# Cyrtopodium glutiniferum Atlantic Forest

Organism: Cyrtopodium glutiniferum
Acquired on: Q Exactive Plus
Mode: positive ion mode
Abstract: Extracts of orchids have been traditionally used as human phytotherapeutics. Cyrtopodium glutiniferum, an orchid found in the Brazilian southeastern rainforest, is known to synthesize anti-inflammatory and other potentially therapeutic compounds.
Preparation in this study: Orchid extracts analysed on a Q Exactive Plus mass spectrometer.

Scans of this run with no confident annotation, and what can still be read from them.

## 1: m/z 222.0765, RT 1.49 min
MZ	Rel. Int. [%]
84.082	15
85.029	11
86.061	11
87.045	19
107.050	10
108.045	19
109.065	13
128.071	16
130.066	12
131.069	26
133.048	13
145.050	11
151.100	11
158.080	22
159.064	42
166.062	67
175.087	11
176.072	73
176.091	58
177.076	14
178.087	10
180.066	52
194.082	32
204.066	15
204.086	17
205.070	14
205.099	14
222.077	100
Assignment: Likely formula C11H11NO4 ([M+H]+, ion C11H12NO4+).

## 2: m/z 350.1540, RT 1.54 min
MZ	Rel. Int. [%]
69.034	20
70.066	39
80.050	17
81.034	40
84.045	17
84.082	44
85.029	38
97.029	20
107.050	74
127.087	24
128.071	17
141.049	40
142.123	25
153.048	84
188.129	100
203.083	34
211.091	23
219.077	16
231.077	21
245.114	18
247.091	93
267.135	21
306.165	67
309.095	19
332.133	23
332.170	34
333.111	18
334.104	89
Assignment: Neutral losses: CO2 to 306.165. Fragments with one fitting formula: 142.123 C8H16NO+, 128.071 C6H10NO2+, 127.087 C6H11N2O+, 107.050 C7H7O+, 97.029 C5H5O2+, 85.029 C4H5O2+, 84.082 C5H10N+, 84.045 C4H6NO+, 81.034 C5H5O+, 80.050 C5H6N+, 70.066 C4H8N+, 69.034 C4H5O+. Possible markers: 84.082 (lysine or pipecolate immonium), 84.045 (glutamate or glutamine fragment), 70.066 (proline immonium).

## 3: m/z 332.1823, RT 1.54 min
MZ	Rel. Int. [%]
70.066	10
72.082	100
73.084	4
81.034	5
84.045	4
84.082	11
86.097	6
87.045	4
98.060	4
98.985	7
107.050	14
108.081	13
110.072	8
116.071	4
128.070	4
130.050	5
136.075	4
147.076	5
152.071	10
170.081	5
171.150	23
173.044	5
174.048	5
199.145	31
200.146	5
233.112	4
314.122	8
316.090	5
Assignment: Ion formula probably C14H26N3O6+. (p = 0.60).
Fragment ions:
  70.066 C4H8N+
  72.082 C4H10N+
  81.034 C5H5O+
  84.045 C4H6NO+
  84.082 C5H10N+
  86.097 C5H12N+
  98.060 C5H8NO+
  107.050 C7H7O+
  108.081 C7H10N+
  110.072 C5H8N3+
  116.071 C5H10NO2+
  128.070 C6H10NO2+
  130.050 C5H8NO3+
  152.071 C8H10NO2+ (C6H16N2O4 lost)
  171.150 C9H19N2O+ (C5H7NO5 lost)
  199.145 C10H19N2O2+ (C4H7NO4 lost)
Possible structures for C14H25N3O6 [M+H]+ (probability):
  Val-Val-Asp, CC(C)C(N)C(=O)NC(C(=O)NC(CC(=O)O)C(=O)O)C(C)C 10%
  Val-Asp-Val, CC(C)C(N)C(=O)NC(CC(=O)O)C(=O)NC(C(=O)O)C(C)C 9%
  other 81%

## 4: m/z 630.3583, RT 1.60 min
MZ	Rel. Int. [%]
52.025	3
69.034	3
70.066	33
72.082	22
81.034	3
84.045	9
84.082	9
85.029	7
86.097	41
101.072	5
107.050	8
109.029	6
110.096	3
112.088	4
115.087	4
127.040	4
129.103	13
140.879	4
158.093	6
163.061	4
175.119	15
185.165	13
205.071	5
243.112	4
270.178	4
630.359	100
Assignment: Fragments with one fitting formula: 158.093 C6H12N3O2+, 129.103 C6H13N2O+, 127.040 C6H7O3+, 112.088 C5H10N3+, 109.029 C6H5O2+, 107.050 C7H7O+, 86.097 C5H12N+, 85.029 C4H5O2+, 84.082 C5H10N+, 84.045 C4H6NO+, 81.034 C5H5O+, 72.082 C4H10N+, 70.066 C4H8N+, 69.034 C4H5O+. Possible markers: 86.097 (leucine or isoleucine immonium), 84.082 (lysine or pipecolate immonium), 84.045 (glutamate or glutamine fragment).

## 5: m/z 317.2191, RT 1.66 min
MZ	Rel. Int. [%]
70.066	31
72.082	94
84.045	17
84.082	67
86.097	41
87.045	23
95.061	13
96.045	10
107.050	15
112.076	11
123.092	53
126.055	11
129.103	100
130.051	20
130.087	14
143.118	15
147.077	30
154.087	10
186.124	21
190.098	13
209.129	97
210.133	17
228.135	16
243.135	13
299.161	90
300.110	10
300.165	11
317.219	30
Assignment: Likely formula C14H28N4O4 ([M+H]+, ion C14H29N4O4+). (p = 0.84).
Fragment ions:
  70.066 C4H8N+
  72.082 C4H10N+
  84.045 C4H6NO+
  84.082 C5H10N+
  86.097 C5H12N+
  87.045 C4H7O2+
  95.061 C5H7N2+
  96.045 C5H6NO+
  107.050 C7H7O+
  112.076 C6H10NO+
  123.092 C7H11N2+ (C7H18N2O4 lost)
  126.055 C6H8NO2+ (C8H21N3O2 lost)
  129.103 C6H13N2O+ (C8H16N2O3 lost)
  130.051 C5H8NO3+ (C9H21N3O lost)
  130.087 C6H12NO2+ (C8H17N3O2 lost)
  143.118 C7H15N2O+ (C7H14N2O3 lost)
  147.077 C5H11N2O3+ (C9H18N2O lost)
  154.087 C8H12NO2+ (C6H17N3O2 lost)
  186.124 C8H16N3O2+ (C6H13NO2 lost)
  209.129 C11H17N2O2+ (C3H12N2O2 lost)
  228.135 C10H18N3O3+ (C4H11NO lost)
  243.135 C11H19N2O4+ (C3H10N2 lost)
  317.219 C14H29N4O4+ precursor
Possible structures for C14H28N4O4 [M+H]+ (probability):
  Lys-Gly-Ile, CCC(C)C(NC(=O)CNC(=O)C(N)CCCCN)C(=O)O 14%
  Lys-Ala-Val, CC(NC(=O)C(N)CCCCN)C(=O)NC(C(=O)O)C(C)C 10%
  Lys-Ile-Gly, CCC(C)C(NC(=O)C(N)CCCCN)C(=O)NCC(=O)O 6%
  Lys-Val-Ala, CC(NC(=O)C(NC(=O)C(N)CCCCN)C(C)C)C(=O)O 4%
  alanylvalyllysine, CC(N)C(=O)NC(C(=O)NC(CCCCN)C(=O)O)C(C)C 3%
  other 63%

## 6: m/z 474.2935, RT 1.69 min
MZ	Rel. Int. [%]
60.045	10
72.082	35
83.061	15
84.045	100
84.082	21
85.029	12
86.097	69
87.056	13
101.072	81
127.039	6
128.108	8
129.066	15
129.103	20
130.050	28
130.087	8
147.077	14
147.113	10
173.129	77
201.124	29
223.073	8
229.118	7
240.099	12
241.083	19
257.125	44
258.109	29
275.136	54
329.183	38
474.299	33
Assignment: Ion formula probably C21H40N5O7+. (p = 0.60).
Fragment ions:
  60.045 C2H6NO+
  72.082 C4H10N+
  83.061 C4H7N2+
  84.045 C4H6NO+
  84.082 C5H10N+
  85.029 C4H5O2+
  86.097 C5H12N+
  87.056 C3H7N2O+
  101.072 C4H9N2O+
  127.039 C6H7O3+
  128.108 C7H14NO+
  129.066 C5H9N2O2+
  129.103 C6H13N2O+
  130.050 C5H8NO3+
  130.087 C6H12NO2+
  147.077 C5H11N2O3+
  147.113 C6H15N2O2+
  173.129 C8H17N2O2+
  201.124 C9H17N2O3+
  223.073 C10H11N2O4+
  240.099 C10H14N3O4+
  241.083 C10H13N2O5+
  257.125 C10H17N4O4+
  258.109 C10H16N3O5+
  275.136 C10H19N4O5+ (C11H21NO2 lost)
  329.183 C14H25N4O5+ (C7H15NO2 lost)
  474.299 C21H40N5O7+ precursor

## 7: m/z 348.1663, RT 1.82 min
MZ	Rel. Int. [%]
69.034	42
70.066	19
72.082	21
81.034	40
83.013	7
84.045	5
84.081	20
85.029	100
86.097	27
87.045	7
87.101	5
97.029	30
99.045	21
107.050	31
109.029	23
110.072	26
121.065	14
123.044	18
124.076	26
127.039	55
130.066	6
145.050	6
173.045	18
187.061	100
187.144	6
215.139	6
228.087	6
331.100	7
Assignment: Ion formula probably C15H26NO8+. (p = 0.78).
Fragment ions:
  69.034 C4H5O+
  81.034 C5H5O+
  83.013 C4H3O2+
  85.029 C4H5O2+
  87.045 C4H7O2+
  97.029 C5H5O2+
  99.045 C5H7O2+
  107.050 C7H7O+
  109.029 C6H5O2+
  121.065 C8H9O+
  123.044 C7H7O2+
  127.039 C6H7O3+
  145.050 C6H9O4+
  173.045 C7H9O5+ (C8H17NO3 lost)
  187.061 C8H11O5+ (C7H15NO3 lost)
  228.087 C10H14NO5+ (C5H12O3 lost)

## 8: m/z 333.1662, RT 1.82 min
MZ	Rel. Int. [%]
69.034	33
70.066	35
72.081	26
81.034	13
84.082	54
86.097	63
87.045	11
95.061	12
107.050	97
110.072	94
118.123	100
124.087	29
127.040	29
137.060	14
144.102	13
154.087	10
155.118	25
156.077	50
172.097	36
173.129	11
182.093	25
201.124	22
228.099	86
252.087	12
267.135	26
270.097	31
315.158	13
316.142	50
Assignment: Ion formula probably C14H25N2O7+. (p = 0.58).
Fragment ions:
  69.034 C4H5O+
  70.066 C4H8N+
  72.081 C4H10N+
  81.034 C5H5O+
  84.082 C5H10N+
  86.097 C5H12N+
  87.045 C4H7O2+
  95.061 C5H7N2+
  107.050 C7H7O+
  118.123 C6H16NO+
  127.040 C6H7O3+
  137.060 C8H9O2+ (C6H16N2O5 lost)
  144.102 C7H14NO2+ (C7H11NO5 lost)
  154.087 C8H12NO2+ (C6H13NO5 lost)
  155.118 C8H15N2O+ (C6H10O6 lost)
  172.097 C8H14NO3+ (C6H11NO4 lost)
  173.129 C8H17N2O2+ (C6H8O5 lost)
  201.124 C9H17N2O3+ (C5H8O4 lost)
  252.087 C12H14NO5+ (C2H11NO2 lost)
  267.135 C13H19N2O4+ (CH6O3 lost)

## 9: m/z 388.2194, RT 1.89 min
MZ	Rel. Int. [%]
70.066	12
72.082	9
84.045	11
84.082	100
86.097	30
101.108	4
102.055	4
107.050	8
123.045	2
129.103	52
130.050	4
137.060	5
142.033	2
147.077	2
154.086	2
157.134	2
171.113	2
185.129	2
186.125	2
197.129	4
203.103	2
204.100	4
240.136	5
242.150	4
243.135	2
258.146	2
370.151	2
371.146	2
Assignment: Formula candidates: C16H30N5O6+ 0.70. Top candidate: [M+H]+ of C16H29N5O6. If C16H30N5O6+: fragment formulas: 242.150 C11H20N3O3+, 240.136 C11H18N3O3+, 204.100 C7H14N3O4+, 197.129 C10H17N2O2+, 137.060 C8H9O2+, 129.103 C6H13N2O+, 107.050 C7H7O+, 102.055 C4H8NO2+, 86.097 C5H12N+, 84.082 C5H10N+, 84.045 C4H6NO+, 72.082 C4H10N+, 70.066 C4H8N+.

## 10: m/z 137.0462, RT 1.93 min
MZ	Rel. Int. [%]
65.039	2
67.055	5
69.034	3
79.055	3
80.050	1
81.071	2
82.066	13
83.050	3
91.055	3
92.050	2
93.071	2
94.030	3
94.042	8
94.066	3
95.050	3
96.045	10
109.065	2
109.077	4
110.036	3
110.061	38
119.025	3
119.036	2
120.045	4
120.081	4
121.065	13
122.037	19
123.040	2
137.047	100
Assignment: Likely formula C5H4N4O ([M+H]+, ion C5H5N4O+).

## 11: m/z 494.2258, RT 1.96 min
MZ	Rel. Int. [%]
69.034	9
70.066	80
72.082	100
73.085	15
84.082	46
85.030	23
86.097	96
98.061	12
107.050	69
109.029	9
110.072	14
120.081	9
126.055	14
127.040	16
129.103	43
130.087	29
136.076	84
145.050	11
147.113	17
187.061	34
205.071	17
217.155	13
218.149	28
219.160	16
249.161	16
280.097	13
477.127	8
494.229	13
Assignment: Fragments with one fitting formula: 147.113 C6H15N2O2+, 136.076 C8H10NO+, 130.087 C6H12NO2+, 129.103 C6H13N2O+, 127.040 C6H7O3+, 126.055 C6H8NO2+, 120.081 C8H10N+, 110.072 C5H8N3+, 109.029 C6H5O2+, 107.050 C7H7O+, 98.061 C5H8NO+, 86.097 C5H12N+, 84.082 C5H10N+, 72.082 C4H10N+, 69.034 C4H5O+. Possible markers: 136.076 (tyrosine immonium), 86.097 (leucine or isoleucine immonium), 84.082 (lysine or pipecolate immonium).

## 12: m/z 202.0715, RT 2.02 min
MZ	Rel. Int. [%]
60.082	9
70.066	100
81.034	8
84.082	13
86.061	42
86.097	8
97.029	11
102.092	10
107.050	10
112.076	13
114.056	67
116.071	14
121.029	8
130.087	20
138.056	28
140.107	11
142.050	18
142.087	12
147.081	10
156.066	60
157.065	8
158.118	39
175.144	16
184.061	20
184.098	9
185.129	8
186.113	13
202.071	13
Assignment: Likely formula C8H11NO5 ([M+H]+, ion C8H12NO5+). (p = 0.87).
Fragment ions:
  70.066 C4H8N+ (C4H4O5 lost)
  81.034 C5H5O+ (C3H7NO4 lost)
  84.082 C5H10N+ (C3H2O5 lost)
  86.061 C4H8NO+ (C4H4O4 lost)
  86.097 C5H12N+ (C3O5 lost)
  97.029 C5H5O2+ (C3H7NO3 lost)
  102.092 C5H12NO+ (C3O4 lost)
  107.050 C7H7O+ (CH5NO4 lost)
  112.076 C6H10NO+ (C2H2O4 lost)
  114.056 C5H8NO2+ (C3H4O3 lost)
  116.071 C5H10NO2+ (C3H2O3 lost)
  121.029 C7H5O2+ (CH7NO3 lost)
  130.087 C6H12NO2+ (C2O3 lost)
  138.056 C7H8NO2+ (CH2O2 + H2O lost)
  142.050 C6H8NO3+ (C2H4O2 lost)
  156.066 C7H10NO3+ (CH2O2 lost)
  184.061 C8H10NO4+ (H2O lost)
  202.071 C8H12NO5+ precursor
Possible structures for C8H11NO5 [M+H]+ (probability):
  1-(2-carboxyacetyl)pyrrolidine-2-carboxylic acid, O=C(O)CC(=O)N1CCCC1C(=O)O 29%
  other 71%

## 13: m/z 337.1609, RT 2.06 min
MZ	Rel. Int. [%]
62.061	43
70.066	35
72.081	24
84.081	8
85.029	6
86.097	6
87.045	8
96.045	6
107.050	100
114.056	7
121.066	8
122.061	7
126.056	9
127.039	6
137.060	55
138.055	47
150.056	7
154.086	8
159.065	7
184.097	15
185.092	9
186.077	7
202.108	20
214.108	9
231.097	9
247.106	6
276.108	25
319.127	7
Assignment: Fragments with one fitting formula: 137.060 C8H9O2+, 127.039 C6H7O3+, 126.056 C6H8NO2+, 122.061 C7H8NO+, 121.066 C8H9O+, 114.056 C5H8NO2+, 107.050 C7H7O+, 96.045 C5H6NO+, 87.045 C4H7O2+, 86.097 C5H12N+, 85.029 C4H5O2+, 84.081 C5H10N+, 72.081 C4H10N+, 70.066 C4H8N+. Possible markers: 70.066 (proline immonium).

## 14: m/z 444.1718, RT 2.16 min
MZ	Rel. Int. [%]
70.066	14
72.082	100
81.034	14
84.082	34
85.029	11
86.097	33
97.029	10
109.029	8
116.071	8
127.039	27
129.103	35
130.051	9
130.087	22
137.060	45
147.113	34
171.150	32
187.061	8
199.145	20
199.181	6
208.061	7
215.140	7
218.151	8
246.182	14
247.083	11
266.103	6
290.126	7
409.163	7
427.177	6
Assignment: Fragments with one fitting formula: 171.150 C9H19N2O+, 147.113 C6H15N2O2+, 130.087 C6H12NO2+, 130.051 C5H8NO3+, 129.103 C6H13N2O+, 127.039 C6H7O3+, 116.071 C5H10NO2+, 109.029 C6H5O2+, 97.029 C5H5O2+, 86.097 C5H12N+, 85.029 C4H5O2+, 84.082 C5H10N+, 81.034 C5H5O+, 72.082 C4H10N+, 70.066 C4H8N+. Possible markers: 86.097 (leucine or isoleucine immonium), 84.082 (lysine or pipecolate immonium).

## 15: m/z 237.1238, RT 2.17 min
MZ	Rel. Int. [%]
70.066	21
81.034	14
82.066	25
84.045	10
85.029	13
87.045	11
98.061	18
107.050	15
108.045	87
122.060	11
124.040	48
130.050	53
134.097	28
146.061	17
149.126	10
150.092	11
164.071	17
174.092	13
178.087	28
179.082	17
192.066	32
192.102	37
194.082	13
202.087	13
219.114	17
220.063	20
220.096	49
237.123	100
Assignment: Neutral losses: H2O to 219.114, CH3NO to 192.102, C2H7N to 192.066, C3H9NO2 to 146.061. Fragments with one fitting formula: 150.092 C9H12NO+, 134.097 C9H12N+, 130.050 C5H8NO3+, 124.040 C6H6NO2+, 122.060 C7H8NO+, 108.045 C6H6NO+, 107.050 C7H7O+, 98.061 C5H8NO+, 87.045 C4H7O2+, 85.029 C4H5O2+, 84.045 C4H6NO+, 82.066 C5H8N+, 81.034 C5H5O+.

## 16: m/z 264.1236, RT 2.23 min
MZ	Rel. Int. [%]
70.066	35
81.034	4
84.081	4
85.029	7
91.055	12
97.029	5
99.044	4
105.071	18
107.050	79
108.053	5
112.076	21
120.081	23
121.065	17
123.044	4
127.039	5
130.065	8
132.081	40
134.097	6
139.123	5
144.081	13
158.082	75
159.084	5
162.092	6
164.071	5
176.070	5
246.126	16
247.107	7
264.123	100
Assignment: Neutral losses: C5H8O4 to 132.081. Formula candidates: C14H18NO4+ 0.84. If C14H18NO4+: peaks explained: 164.071 C9H10NO2+, 162.092 C10H12NO+, 158.082 C7H12NO3+, 144.081 C10H10N+, 134.097 C9H12N+, 132.081 C9H10N+, 130.065 C9H8N+, 127.039 C6H7O3+, 123.044 C7H7O2+, 121.065 C8H9O+, 120.081 C8H10N+, 112.076 C6H10NO+, 107.050 C7H7O+, 105.071 C8H9+, 99.044 C5H7O2+, 97.029 C5H5O2+, 91.055 C7H7+, 85.029 C4H5O2+, 84.081 C5H10N+, 81.034 C5H5O+, 70.066 C4H8N+.

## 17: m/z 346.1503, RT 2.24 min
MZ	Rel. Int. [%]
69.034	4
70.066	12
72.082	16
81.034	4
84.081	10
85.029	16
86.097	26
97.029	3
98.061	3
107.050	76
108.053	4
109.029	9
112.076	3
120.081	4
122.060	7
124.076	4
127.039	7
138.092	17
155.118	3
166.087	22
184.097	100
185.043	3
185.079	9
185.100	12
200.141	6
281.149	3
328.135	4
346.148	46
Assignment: Likely formula C15H23NO8 ([M+H]+, ion C15H24NO8+). (p = 0.82).
Fragment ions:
  69.034 C4H5O+
  70.066 C4H8N+
  72.082 C4H10N+
  84.081 C5H10N+
  85.029 C4H5O2+
  86.097 C5H12N+
  107.050 C7H7O+
  109.029 C6H5O2+
  122.060 C7H8NO+
  124.076 C7H10NO+
  127.039 C6H7O3+
  138.092 C8H12NO+
  166.087 C9H12NO2+ (C6H12O6 lost)
  184.097 C9H14NO3+ (C6H10O5 lost)
  346.148 C15H24NO8+ precursor

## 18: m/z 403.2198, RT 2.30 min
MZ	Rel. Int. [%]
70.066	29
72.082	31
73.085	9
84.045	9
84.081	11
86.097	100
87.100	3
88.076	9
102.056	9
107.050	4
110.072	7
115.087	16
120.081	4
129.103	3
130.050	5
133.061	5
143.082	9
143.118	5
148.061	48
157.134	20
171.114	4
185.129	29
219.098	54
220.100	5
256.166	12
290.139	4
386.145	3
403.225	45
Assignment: Likely formula C17H30N4O7 ([M+H]+, ion C17H31N4O7+). (p = 0.82).
Fragment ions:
  70.066 C4H8N+
  72.082 C4H10N+
  84.045 C4H6NO+
  84.081 C5H10N+
  86.097 C5H12N+
  88.076 C4H10NO+
  102.056 C4H8NO2+
  107.050 C7H7O+
  110.072 C5H8N3+
  115.087 C5H11N2O+
  130.050 C5H8NO3+
  133.061 C4H9N2O3+
  143.082 C6H11N2O2+
  143.118 C7H15N2O+
  148.061 C5H10NO4+
  157.134 C8H17N2O+
  185.129 C9H17N2O2+
  219.098 C8H15N2O5+ (C9H16N2O2 lost)
  256.166 C12H22N3O3+ (C5H9NO4 lost)
  290.139 C16H20NO4+ (CH11N3O3 lost)
  403.225 C17H31N4O7+ precursor
Possible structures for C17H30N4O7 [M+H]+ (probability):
  CC(C)CC(NC(=O)C(C)N)C(=O)NC(C)C(=O)NC(CCC(=O)O)C(=O)O 5%
  CC(C)CC(N)C(=O)NC(C)C(=O)NC(C)C(=O)NC(CCC(=O)O)C(=O)O (in silico) 5%
  other 90%

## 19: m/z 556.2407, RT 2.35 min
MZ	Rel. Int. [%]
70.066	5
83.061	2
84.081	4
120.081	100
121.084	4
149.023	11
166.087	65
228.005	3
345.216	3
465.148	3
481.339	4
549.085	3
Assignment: Fragments with one fitting formula: 120.081 C8H10N+, 70.066 C4H8N+. Possible markers: 120.081 (phenylalanine immonium).
